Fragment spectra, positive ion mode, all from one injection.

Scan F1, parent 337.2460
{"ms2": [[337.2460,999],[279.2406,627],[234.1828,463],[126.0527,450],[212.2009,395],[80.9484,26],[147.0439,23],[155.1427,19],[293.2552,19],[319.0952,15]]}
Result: [M+Na]+ of C17H34N2O3, probably 2-[3-(decanoylamino)propyl-dimethylazaniumyl]acetate, CCCCCCCCCC(=O)NCCC[N+](C)(C)CC(=O)[O-]. Retention time: 428 s.
Possible structures for C17H34N2O3 [M+Na]+ (probability): 2-[3-(decanoylamino)propyl-dimethylazaniumyl]acetate, CCCCCCCCCC(=O)NCCC[N+](C)(C)CC(=O)[O-] (0.72) | none of these (0.28)
Peak assignments: 126.0527: C4H9NNaO2+ | 212.2009: C13H26NO+ (*CCCNC(=O)CCCCCCCCC) | 234.1828: C13H25NNaO+ loss of C4H9NO2 | 279.2406: C15H32N2NaO+ (*[N+](C)(C)CCCNC(=O)CCCCCCCCC) | 337.2460: precursor

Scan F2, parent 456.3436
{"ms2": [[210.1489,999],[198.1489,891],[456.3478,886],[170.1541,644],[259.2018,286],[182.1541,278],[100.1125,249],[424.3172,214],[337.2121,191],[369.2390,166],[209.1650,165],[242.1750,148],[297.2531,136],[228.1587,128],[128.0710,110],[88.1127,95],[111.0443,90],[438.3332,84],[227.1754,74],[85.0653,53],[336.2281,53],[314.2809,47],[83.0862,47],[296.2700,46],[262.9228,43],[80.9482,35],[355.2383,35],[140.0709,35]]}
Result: Tentative formulas, best first: C24H46N3O5+, score 0.88. If right, neutral C24H45N3O5, [M+H]+. Under C24H46N3O5+: fragments: 438.3332 C24H44N3O4+, 424.3172 C23H42N3O4+, 369.2390 C19H33N2O5+, 314.2809 C17H36N3O2+, 296.2700 C17H34N3O+, 259.2018 C13H27N2O3+, 242.1750 C13H24NO3+, 227.1754 C12H23N2O2+, 210.1489 C12H20NO2+, 209.1650 C12H21N2O+, 198.1489 C11H20NO2+, 182.1541 C11H20NO+, 170.1541 C10H20NO+, 128.0710 C6H10NO2+, 111.0443 C6H7O2+, 100.1125 C6H14N+, 88.1127 C5H14N+, 85.0653 C5H9O+, 83.0862 C6H11+. Retention time: 432 s.

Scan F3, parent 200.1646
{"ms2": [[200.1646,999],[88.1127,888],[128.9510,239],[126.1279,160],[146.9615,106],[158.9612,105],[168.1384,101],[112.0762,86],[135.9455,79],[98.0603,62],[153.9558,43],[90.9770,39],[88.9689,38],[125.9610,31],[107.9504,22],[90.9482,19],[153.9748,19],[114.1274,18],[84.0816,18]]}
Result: Precursor loses CH4O to 168.1384. By mass alone: 168.1384 C10H18NO+, 126.1279 C8H16N+, 112.0762 C6H10NO+, 98.0603 C5H8NO+, 88.1127 C5H14N+. Tentative formulas, best first: C11H22NO2+, score 0.49. Retention time: 432 s.

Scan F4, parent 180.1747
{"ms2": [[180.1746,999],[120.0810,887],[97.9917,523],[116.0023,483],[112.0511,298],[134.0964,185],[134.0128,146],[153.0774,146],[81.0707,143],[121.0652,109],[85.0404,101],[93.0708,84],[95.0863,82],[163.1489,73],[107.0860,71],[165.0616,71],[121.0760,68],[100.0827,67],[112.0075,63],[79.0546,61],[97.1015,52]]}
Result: Tentative composition C12H22N+. May be an in-source fragment. Some main peaks are unassigned, so the spectrum may be mixed. Retention time: 438 s.

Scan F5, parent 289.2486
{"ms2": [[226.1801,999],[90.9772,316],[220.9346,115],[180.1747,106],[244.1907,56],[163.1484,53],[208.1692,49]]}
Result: Tentative composition C15H33N2O3+. Retention time: 439 s.
Peak assignments: 163.1484: C12H19+ loss of C3H14N2O3 | 180.1747: C12H22N+ loss of C3H11NO3 | 208.1692: C13H22NO+ loss of C2H11NO2 | 226.1801: C13H24NO2+ loss of C2H9NO | 244.1907: C13H26NO3+ loss of C2H7N

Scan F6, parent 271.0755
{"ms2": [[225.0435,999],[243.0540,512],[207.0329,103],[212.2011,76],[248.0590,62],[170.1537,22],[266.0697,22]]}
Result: Likely siloxane background ion. Retention time: 444 s.

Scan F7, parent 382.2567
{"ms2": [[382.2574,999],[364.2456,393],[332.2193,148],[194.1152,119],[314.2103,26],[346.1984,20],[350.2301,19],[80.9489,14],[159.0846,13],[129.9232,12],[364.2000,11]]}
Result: Tentative composition C19H37NNaO5+. Retention time: 451 s.
Peak assignments: 194.1152: C9H17NNaO2+ loss of C10H20O3 | 350.2301: C18H33NNaO4+ loss of CH4O | 364.2456: C19H35NNaO4+ loss of H2O | 382.2574: precursor

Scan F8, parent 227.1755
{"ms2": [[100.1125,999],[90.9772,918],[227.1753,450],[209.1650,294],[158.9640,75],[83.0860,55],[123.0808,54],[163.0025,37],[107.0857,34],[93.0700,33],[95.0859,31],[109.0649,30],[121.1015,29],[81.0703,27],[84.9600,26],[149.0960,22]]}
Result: Tentative composition C12H23N2O2+. This spectrum alone may not be enough to confirm it. Retention time: 452 s.
Peak assignments: 83.0860: C6H11+ loss of C6H12N2O2 | 100.1125: C6H14N+ loss of C6H9NO2 | 123.0808: C8H11O+ loss of C4H12N2O | 209.1650: C12H21N2O+ loss of H2O | 227.1753: precursor

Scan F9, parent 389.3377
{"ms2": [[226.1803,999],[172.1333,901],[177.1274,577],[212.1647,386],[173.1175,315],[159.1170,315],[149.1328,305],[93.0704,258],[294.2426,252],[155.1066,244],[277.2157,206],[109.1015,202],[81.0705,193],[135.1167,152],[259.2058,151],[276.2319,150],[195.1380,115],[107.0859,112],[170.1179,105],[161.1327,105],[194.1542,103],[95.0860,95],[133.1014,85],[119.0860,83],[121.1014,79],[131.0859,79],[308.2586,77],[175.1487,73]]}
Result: By mass alone: 173.1175 C9H17O3+, 172.1333 C9H18NO2+, 170.1179 C9H16NO2+, 161.1327 C12H17+, 159.1170 C12H15+, 155.1066 C9H15O2+, 149.1328 C11H17+, 135.1167 C10H15+, 133.1014 C10H13+, 131.0859 C10H11+, 121.1014 C9H13+, 119.0860 C9H11+, 109.1015 C8H13+, 107.0859 C8H11+, 95.0860 C7H11+, 93.0704 C7H9+, 81.0705 C6H9+. Tentative formulas, best first: C21H45N2O4+, score 0.35. Retention time: 456 s.

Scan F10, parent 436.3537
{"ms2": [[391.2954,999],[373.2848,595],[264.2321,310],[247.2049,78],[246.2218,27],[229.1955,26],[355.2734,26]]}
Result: Tentative formulas, best first: C25H46N3O3+, score 0.63. If right, neutral C25H45N3O3, [M+H]+. Under C25H46N3O3+: peaks explained: 391.2954 C23H39N2O3+, 373.2848 C23H37N2O2+, 264.2321 C17H30NO+. Retention time: 459 s.

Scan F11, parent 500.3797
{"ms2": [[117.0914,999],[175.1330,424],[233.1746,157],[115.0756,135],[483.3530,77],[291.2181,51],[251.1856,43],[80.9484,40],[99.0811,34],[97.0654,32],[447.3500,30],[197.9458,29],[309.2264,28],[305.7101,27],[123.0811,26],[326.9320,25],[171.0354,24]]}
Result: [M+NH4]+ of C24H50O9, probably PPG (8), CC(O)COC(C)COC(C)COC(C)COC(C)COC(C)COC(C)COC(C)CO. Likely class: Organooxygen compounds. Retention time: 465 s.
Possible structures for C24H50O9 [M+NH4]+ (probability): PPG (8), CC(O)COC(C)COC(C)COC(C)COC(C)COC(C)COC(C)COC(C)CO (0.77) | OCCCOCCCOCCCOCCCOCCCOCCCOCCCOCCCO (0.05) | CC(O)COC(C)COC(C)COC(C)COCC(C)OCC(C)OCC(C)OCC(C)O (0.04) | none of these (0.14)
Peak assignments: 115.0756: C6H11O2+ | 117.0914: C6H13O2+ | 175.1330: C9H19O3+ | 233.1746: C12H25O4+ | 251.1856: C12H27O5+ | 483.3530: C24H51O9+ loss of NH3

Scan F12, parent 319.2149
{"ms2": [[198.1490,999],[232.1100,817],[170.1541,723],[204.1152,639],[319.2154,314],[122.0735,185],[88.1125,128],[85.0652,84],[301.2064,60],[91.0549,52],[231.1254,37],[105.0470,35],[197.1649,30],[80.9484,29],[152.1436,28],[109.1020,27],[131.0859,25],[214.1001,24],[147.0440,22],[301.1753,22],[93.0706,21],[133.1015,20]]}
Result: By mass alone: 170.1541 C10H20NO+, 91.0549 C7H7+, 88.1125 C5H14N+, 85.0652 C5H9O+. Retention time: 478 s.

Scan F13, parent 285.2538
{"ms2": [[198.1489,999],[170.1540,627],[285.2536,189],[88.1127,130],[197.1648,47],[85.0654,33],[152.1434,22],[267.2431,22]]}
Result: Tentatively N,N'-dipentylhexanediamide, CCCCCNC(=O)CCCCC(=O)NCCCCC (C16H32N2O2, [M+H]+). Likely class: Fatty Acyls. Retention time: 486 s.
Possible structures for C16H32N2O2 [M+H]+ (probability): N,N'-dipentylhexanediamide, CCCCCNC(=O)CCCCC(=O)NCCCCC (0.59) | N,N'-bis(3-methylbutyl)hexanediamide, CC(C)CCNC(=O)CCCCC(=O)NCCC(C)C (0.06) | none of these (0.35)
Peak assignments: 88.1127: C5H14N+ loss of C11H19NO2 | 170.1540: C10H20NO+ loss of C6H13NO | 197.1648: C11H21N2O+ loss of C5H12O | 198.1489: C11H20NO2+ loss of C5H13N | 285.2536: precursor

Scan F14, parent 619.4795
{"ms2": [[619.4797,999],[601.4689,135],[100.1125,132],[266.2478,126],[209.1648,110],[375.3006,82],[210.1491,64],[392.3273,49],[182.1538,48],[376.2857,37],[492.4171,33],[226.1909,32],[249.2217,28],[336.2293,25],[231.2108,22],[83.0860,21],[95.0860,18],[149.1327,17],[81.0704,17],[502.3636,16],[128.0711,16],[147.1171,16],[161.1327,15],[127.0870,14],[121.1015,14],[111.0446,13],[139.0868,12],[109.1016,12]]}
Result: Tentative formulas, best first: C35H63N4O5+, score 0.69. If right, neutral C35H62N4O5, [M+H]+. Under C35H63N4O5+: main product ions: 601.4689 C35H61N4O4+, 502.3636 C29H48N3O4+, 492.4171 C29H54N3O3+, 392.3273 C23H42N3O2+, 376.2857 C23H38NO3+, 375.3006 C23H39N2O2+, 336.2293 C18H30N3O3+, 266.2478 C17H32NO+, 249.2217 C17H29O+, 231.2108 C17H27+, 210.1491 C12H20NO2+, 209.1648 C12H21N2O+, 182.1538 C11H20NO+, 161.1327 C12H17+, 149.1327 C11H17+, 147.1171 C11H15+, 139.0868 C7H11N2O+, 128.0711 C6H10NO2+, 127.0870 C6H11N2O+, 121.1015 C9H13+, 111.0446 C6H7O2+, 109.1016 C8H13+, 100.1125 C6H14N+, 95.0860 C7H11+, 83.0860 C6H11+, 81.0704 C6H9+. Retention time: 492 s.

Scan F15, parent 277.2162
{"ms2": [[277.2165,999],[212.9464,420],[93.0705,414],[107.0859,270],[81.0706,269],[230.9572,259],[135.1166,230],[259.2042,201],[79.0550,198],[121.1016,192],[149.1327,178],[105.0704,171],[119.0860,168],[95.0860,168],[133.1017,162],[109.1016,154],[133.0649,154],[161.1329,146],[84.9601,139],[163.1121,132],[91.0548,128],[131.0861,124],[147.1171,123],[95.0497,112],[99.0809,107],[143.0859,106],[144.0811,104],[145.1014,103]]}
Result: The ion is C18H29O2+. Retention time: 500 s.
Peak assignments: 79.0550: C6H7+ loss of C12H22O2 | 81.0706: C6H9+ loss of C12H20O2 | 91.0548: C7H7+ loss of C11H22O2 | 93.0705: C7H9+ loss of C11H20O2 | 95.0497: C6H7O+ loss of C12H22O | 95.0860: C7H11+ loss of C11H18O2 | 99.0809: C6H11O+ loss of C12H18O | 105.0704: C8H9+ loss of C10H20O2 | 107.0859: C8H11+ loss of C10H18O2 | 109.1016: C8H13+ loss of C10H16O2 | 119.0860: C9H11+ loss of C9H18O2 | 121.1016: C9H13+ loss of C9H16O2 | 131.0861: C10H11+ loss of C8H18O2 | 133.0649: C9H9O+ loss of C9H20O | 133.1017: C10H13+ loss of C8H16O2 | 135.1166: C10H15+ loss of C8H14O2 | 143.0859: C11H11+ loss of C7H18O2 | 145.1014: C11H13+ loss of C7H16O2 | 147.1171: C11H15+ loss of C7H14O2 | 149.1327: C11H17+ loss of C7H12O2 | 161.1329: C12H17+ loss of C6H12O2 | 163.1121: C11H15O+ loss of C7H14O | 277.2165: precursor

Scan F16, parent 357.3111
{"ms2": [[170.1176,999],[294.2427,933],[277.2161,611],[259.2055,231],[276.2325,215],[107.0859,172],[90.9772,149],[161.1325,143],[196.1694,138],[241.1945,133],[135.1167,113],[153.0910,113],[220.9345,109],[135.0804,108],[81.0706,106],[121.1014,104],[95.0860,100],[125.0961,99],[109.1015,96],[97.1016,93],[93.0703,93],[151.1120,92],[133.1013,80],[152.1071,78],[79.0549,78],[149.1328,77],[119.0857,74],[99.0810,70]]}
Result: Tentative composition C20H41N2O3+. This spectrum alone may not be enough to confirm it. Retention time: 504 s.
Possible structures for C20H40N2O3 [M+H]+ (probability): carboxymethyl-dimethyl-[3-(tridecanoylamino)propyl]azanium, CCCCCCCCCCCCC(=O)NCCC[N+](C)(C)CC(=O)[O-] (0.18) | 2,5-diaminopentanoic acid pentadecanoic acid, CCCCCCCCCCCCCCC(=O)NC(CCCN)C(=O)O (0.12) | none of these (0.70)
Peak assignments: 79.0549: C6H7+ | 81.0706: C6H9+ | 93.0703: C7H9+ | 95.0860: C7H11+ | 97.1016: C7H13+ | 99.0810: C6H11O+ | 107.0859: C8H11+ | 109.1015: C8H13+ | 119.0857: C9H11+ | 121.1014: C9H13+ | 125.0961: C8H13O+ | 133.1013: C10H13+ | 135.0804: C9H11O+ | 135.1167: C10H15+ | 149.1328: C11H17+ | 151.1120: C10H15O+ | 152.1071: C9H14NO+ | 153.0910: C9H13O2+ | 161.1325: C12H17+ loss of C8H24N2O3 | 170.1176: C9H16NO2+ loss of C11H25NO | 196.1694: C12H22NO+ loss of C8H19NO2 | 276.2325: C18H30NO+ loss of C2H11NO2 | 294.2427: C18H32NO2+ loss of C2H9NO

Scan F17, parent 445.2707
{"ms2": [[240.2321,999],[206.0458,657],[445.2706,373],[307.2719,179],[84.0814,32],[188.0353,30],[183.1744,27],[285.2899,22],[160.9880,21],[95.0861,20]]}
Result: [M+Na]+ of C20H42N2O5S; probably CCCCCCCCCCCC(=O)NCCC[N+](C)(C)CC(O)CS(=O)(=O)[O-] or a near isomer. Retention time: 506 s.
Possible structures for C20H42N2O5S [M+Na]+ (probability): CCCCCCCCCCCC(=O)NCCC[N+](C)(C)CC(O)CS(=O)(=O)[O-] (0.78) | none of these (0.22)
Peak assignments: 240.2321: C15H30NO+ | 307.2719: C17H36N2NaO+ loss of C3H6O4S | 445.2706: precursor

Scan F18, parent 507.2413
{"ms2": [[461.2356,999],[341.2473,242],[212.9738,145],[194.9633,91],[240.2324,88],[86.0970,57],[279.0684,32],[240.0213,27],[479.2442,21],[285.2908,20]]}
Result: By mass alone: 86.0970 C5H12N+. Tentative formulas, best first: C30H36ClN2O3+, score 0.16. Retention time: 506 s.

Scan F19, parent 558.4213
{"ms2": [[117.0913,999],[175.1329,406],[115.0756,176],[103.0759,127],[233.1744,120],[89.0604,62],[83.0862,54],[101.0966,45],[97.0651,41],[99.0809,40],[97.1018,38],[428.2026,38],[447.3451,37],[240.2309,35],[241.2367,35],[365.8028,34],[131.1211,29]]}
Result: Tentatively PPG (9), CC(O)COC(C)COC(C)COC(C)COC(C)COC(C)COC(C)COC(C)COC(C)CO (C27H56O10, [M+NH4]+). Retention time: 507 s.
Possible structures for C27H56O10 [M+NH4]+ (probability): PPG (9), CC(O)COC(C)COC(C)COC(C)COC(C)COC(C)COC(C)COC(C)COC(C)CO (0.65) | none of these (0.35)
Peak assignments: 83.0862: C6H11+ | 89.0604: C4H9O2+ | 97.0651: C6H9O+ | 99.0809: C6H11O+ | 101.0966: C6H13O+ | 103.0759: C5H11O2+ | 115.0756: C6H11O2+ | 117.0913: C6H13O2+ | 175.1329: C9H19O3+ | 233.1744: C12H25O4+

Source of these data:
Source given for the study: environmental samples
Instrument: Q Exactive
Preparation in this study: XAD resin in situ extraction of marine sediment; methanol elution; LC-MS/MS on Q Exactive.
Study design: Marine sediment was sampled with XAD resin used for in situ extraction of metabolites, and analysed by LC-MS/MS. Runs include sediment extracts, blanks, process controls and a QC.
Extract: XAD resin in situ extraction
Material: marine sediment
Dataset: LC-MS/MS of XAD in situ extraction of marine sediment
